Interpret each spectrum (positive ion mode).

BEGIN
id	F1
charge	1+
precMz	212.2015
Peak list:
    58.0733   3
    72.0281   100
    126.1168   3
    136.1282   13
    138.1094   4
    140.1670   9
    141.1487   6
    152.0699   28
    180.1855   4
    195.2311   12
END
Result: Best ion formula, uncertain: C13H26NO+. A better scan would help confirm this. Some main peaks are unassigned, so the spectrum may be mixed. Eluted at 1602 s.

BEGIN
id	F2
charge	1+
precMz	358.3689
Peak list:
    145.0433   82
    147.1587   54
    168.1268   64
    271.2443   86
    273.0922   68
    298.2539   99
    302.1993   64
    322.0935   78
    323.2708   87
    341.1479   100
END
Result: Best ion formula, uncertain: C22H48NO2+. Eluted at 1596 s.

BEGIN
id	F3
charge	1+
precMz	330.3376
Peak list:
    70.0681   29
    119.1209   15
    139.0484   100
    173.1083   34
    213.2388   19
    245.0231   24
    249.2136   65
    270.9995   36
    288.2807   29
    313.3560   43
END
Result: Best ion formula, uncertain: C20H44NO2+. Some main peaks are unassigned, so the spectrum may be mixed. Eluted at 1601 s.

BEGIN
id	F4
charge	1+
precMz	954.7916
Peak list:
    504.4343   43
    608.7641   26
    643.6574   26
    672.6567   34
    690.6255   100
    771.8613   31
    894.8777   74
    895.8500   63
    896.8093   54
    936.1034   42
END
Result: Best ion formula, uncertain: C56H109NO8P+. Another ion of the same compound would help confirm this. Eluted at 1589 s.

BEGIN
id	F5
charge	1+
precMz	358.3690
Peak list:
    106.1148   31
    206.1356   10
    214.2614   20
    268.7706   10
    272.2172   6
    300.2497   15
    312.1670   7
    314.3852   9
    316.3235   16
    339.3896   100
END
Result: Best ion formula, uncertain: C22H48NO2+. Eluted at 1606 s.

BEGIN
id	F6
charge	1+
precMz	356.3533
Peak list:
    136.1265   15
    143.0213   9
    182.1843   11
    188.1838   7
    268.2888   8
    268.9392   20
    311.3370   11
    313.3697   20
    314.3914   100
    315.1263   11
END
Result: Best ion formula, uncertain: C22H46NO2+. Some main peaks are unassigned, so the spectrum may be mixed. Eluted at 1593 s.

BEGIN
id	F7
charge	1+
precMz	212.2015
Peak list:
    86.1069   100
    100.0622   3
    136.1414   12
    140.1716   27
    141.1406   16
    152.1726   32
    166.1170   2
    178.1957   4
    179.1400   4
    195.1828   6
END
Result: Best ion formula, uncertain: C13H26NO+. A better scan would help confirm this. Some main peaks are unassigned, so the spectrum may be mixed. Eluted at 1591 s.

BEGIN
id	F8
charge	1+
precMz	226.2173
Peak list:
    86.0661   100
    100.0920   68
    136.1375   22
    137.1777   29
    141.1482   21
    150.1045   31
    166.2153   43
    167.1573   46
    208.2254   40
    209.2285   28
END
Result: Best ion formula, uncertain: C14H28NO+. A better scan would help confirm this. Some main peaks are unassigned, so the spectrum may be mixed. Eluted at 1592 s.

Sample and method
Source: Homo sapiens
Acquired on: LTQ Orbitrap Velos
Preparation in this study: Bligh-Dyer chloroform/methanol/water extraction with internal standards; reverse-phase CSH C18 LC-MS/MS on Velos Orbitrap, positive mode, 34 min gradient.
Strain: HEK293T
Time: 48 h
Treatment: viral protein NSP11 plasmid
Material: cells
Study: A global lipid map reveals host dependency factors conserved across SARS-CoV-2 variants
